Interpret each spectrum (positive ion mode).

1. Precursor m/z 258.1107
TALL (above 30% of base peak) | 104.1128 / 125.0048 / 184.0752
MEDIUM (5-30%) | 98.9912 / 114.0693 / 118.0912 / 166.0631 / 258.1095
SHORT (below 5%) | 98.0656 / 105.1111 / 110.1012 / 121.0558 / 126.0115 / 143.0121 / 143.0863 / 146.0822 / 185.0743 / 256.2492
The ion is C8H21NO6P+. This scan alone may not settle the call. Some main peaks are unassigned, so the spectrum may be mixed. tR 0.3 min.

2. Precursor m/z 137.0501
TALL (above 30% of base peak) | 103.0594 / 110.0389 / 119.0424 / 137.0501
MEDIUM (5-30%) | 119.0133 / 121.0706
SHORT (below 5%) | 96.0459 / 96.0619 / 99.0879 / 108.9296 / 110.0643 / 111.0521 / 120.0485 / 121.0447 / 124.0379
Neutral losses: HCN to 110.0389. Fragments with one fitting formula: 96.0459 C5H6NO+. tR 0.3 min.

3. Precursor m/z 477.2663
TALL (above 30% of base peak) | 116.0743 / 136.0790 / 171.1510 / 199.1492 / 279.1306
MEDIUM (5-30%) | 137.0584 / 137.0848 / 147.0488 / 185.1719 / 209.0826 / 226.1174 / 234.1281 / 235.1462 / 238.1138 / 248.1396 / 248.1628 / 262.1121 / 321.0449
Ion formula probably C24H37N4O6+. This scan alone may not settle the call. Some main peaks are unassigned, so the spectrum may be mixed. tR 2.7 min.

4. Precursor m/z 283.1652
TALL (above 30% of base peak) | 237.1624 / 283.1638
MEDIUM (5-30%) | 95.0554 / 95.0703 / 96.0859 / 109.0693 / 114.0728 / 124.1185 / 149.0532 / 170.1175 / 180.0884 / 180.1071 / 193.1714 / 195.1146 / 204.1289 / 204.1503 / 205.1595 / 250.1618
Unassigned. tR 2.8 min.

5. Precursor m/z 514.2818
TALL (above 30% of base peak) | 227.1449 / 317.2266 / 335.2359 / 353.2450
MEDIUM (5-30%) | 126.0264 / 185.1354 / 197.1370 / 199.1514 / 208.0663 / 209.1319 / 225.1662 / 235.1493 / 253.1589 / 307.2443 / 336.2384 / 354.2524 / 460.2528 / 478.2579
[M+H]+ of C26H43NO7S; best candidate, uncertain: 7-oxo-taurodeoxycholate, CC(CCC(=O)NCCS(=O)(=O)O)C1CCC2C3C(=O)CC4CC(O)CCC4(C)C3CC(O)C12C. Likely class: Steroids and steroid derivatives. Estimated probability 0.69. tR 4.0 min.
Peaks: 185.1354 C11H21S+; 197.1370 C12H21S+; 199.1514 C12H23S+; 209.1319 C16H17+; 225.1662 C14H25S+; 353.2450 C24H33O2+; 460.2528 C26H38NO4S+ (loss of 3 H2O); 478.2579 C26H40NO5S+ (loss of 2 H2O)
Ranked candidates for C26H43NO7S [M+H]+: 7-oxo-taurodeoxycholate, CC(CCC(=O)NCCS(=O)(=O)O)C1CCC2C3C(=O)CC4CC(O)CCC4(C)C3CC(O)C12C 69%; other 31%

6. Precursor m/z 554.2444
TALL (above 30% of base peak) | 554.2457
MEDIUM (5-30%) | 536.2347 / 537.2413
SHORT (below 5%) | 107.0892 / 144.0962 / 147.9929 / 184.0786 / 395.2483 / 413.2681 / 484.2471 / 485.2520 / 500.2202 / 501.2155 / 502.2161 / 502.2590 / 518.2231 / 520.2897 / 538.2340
Ion formula probably C29H36N3O8+. This scan alone may not settle the call. Estimated probability 0.71. tR 4.3 min.
Peaks: 395.2483 C28H31N2+; 484.2471 C26H34N3O6+ (loss of C3H2O2); 500.2202 C29H30N3O5+ (loss of 3 H2O); 502.2161 C25H32N3O8+ (loss of C4H4); 518.2231 C29H32N3O6+ (loss of 2 H2O); 536.2347 C29H34N3O7+ (loss of H2O); 554.2457 precursor

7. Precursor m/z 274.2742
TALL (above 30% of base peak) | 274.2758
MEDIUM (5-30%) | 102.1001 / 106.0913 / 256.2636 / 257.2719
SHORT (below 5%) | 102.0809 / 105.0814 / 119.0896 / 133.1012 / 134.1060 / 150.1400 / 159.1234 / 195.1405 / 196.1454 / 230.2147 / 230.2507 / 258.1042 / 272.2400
Ion formula probably C16H36NO2+. tR 4.7 min.

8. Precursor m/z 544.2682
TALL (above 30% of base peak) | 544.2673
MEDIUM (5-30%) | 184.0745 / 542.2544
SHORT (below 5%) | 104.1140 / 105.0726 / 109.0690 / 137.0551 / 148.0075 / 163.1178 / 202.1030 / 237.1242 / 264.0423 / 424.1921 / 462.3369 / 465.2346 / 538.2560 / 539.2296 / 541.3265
Not annotated. tR 4.7 min.

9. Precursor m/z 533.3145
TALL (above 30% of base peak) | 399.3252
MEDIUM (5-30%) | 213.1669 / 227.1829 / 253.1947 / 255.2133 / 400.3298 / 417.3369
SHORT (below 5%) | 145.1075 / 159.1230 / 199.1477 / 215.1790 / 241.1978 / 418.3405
[M+H]+ of C27H48O8S; a weak lead is CC(CCCC(CO)CO)C1CCC2C3C(O)CC4CC(OS(=O)(=O)O)CCC4(C)C3CC(O)C12C or something close to it. Likely class: Steroids and steroid derivatives. Estimated probability 0.52. tR 4.8 min.
Peaks: 213.1669 C13H25S+; 227.1829 C14H27S+; 241.1978 C15H29S+; 253.1947 C19H25+; 399.3252 C24H47O2S+; 417.3369 C24H49O3S+
Ranked candidates for C27H48O8S [M+H]+: 5b-Cyprinol sulfate, CC(CCCC(CO)COS(=O)(=O)O)C1CCC2C3C(O)CC4CC(O)CCC4(C)C3CC(O)C12C 25%; CC(CCCC(CO)CO)C1CCC2C3C(O)CC4CC(OS(=O)(=O)O)CCC4(C)C3CC(O)C12C 9%; CC(CO)C(CCC(C)C1CCC2C3C(O)CC4CC(O)CCC4(C)C3CC(O)C12C)OS(=O)(=O)O (in silico) 3%; other 63%

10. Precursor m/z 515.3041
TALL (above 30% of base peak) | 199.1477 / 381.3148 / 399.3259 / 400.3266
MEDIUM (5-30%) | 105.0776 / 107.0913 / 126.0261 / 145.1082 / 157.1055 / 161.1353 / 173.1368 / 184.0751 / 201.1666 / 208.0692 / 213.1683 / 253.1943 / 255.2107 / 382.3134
[M+H-H2O]+ of C27H48O8S; a weak lead is 5b-Cyprinol sulfate, CC(CCCC(CO)COS(=O)(=O)O)C1CCC2C3C(O)CC4CC(O)CCC4(C)C3CC(O)C12C or something close to it. Likely class: Steroids and steroid derivatives. Estimated probability 0.69. tR 4.8 min.
Peaks: 157.1055 C9H17S+; 161.1353 C9H21S+; 173.1368 C10H21S+; 199.1477 C15H19+; 201.1666 C12H25S+; 213.1683 C13H25S+; 253.1943 C19H25+; 381.3148 C24H45OS+; 399.3259 C24H47O2S+

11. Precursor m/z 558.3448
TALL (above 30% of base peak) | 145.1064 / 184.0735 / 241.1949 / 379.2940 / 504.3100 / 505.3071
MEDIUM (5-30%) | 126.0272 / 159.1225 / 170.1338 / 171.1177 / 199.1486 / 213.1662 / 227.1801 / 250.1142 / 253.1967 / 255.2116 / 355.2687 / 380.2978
Neutral losses: 3 H2O to 504.3100, C8H13NO5 to 355.2687. tR 4.9 min.

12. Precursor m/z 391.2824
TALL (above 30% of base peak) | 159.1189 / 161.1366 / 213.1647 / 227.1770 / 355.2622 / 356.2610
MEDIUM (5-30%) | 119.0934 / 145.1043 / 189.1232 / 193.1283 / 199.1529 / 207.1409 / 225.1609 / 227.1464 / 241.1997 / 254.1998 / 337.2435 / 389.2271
The ion is C24H39O4+. Some main peaks are unassigned, so the spectrum may be mixed. tR 5.0 min.

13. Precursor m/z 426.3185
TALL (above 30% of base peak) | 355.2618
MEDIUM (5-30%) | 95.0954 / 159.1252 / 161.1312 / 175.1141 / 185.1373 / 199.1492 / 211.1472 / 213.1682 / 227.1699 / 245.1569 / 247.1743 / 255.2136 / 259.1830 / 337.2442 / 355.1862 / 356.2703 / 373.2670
[M+NH4]+ of C24H40O5; probably cholic acid, CC(CCC(=O)O)C1CCC2C3C(O)CC4CC(O)CCC4(C)C3CC(O)C12C or a near isomer. Likely class: Steroids and steroid derivatives. Estimated probability 0.70. tR 5.0 min.
Peaks: 161.1312 C12H17+; 199.1492 C15H19+; 211.1472 C16H19+; 355.2618 C24H35O2+ (loss of H9NO3)
Ranked candidates for C24H40O5 [M+NH4]+: cholic acid, CC(CCC(=O)O)C1CCC2C3C(O)CC4CC(O)CCC4(C)C3CC(O)C12C 7%; 1beta,3alpha,7alpha-Trihydroxy-5beta-cholan-24-oic Acid, CC(CCC(=O)O)C1CCC2C3C(O)CC4CC(O)CC(O)C4(C)C3CCC12C 4%; other 89%

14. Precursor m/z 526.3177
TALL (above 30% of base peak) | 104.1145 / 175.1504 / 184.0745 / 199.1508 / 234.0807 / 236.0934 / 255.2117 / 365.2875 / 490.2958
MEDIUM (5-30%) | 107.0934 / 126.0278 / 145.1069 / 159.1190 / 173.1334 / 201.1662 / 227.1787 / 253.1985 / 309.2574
Neutral losses: 2 H2O to 490.2958. tR 5.1 min.

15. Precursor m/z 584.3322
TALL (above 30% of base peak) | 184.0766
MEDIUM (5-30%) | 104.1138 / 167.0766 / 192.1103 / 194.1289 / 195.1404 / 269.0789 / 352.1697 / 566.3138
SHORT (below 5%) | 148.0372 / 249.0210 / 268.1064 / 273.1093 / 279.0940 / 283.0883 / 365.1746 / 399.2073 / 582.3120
Ion formula probably C30H51NO8P+. This scan alone may not settle the call. Estimated probability 0.70. tR 5.2 min.
Peaks: 184.0766 C12H10NO+; 352.1697 C18H27NO4P+

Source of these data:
Source given for the study: animalia
Acquired on: maXis
Preparation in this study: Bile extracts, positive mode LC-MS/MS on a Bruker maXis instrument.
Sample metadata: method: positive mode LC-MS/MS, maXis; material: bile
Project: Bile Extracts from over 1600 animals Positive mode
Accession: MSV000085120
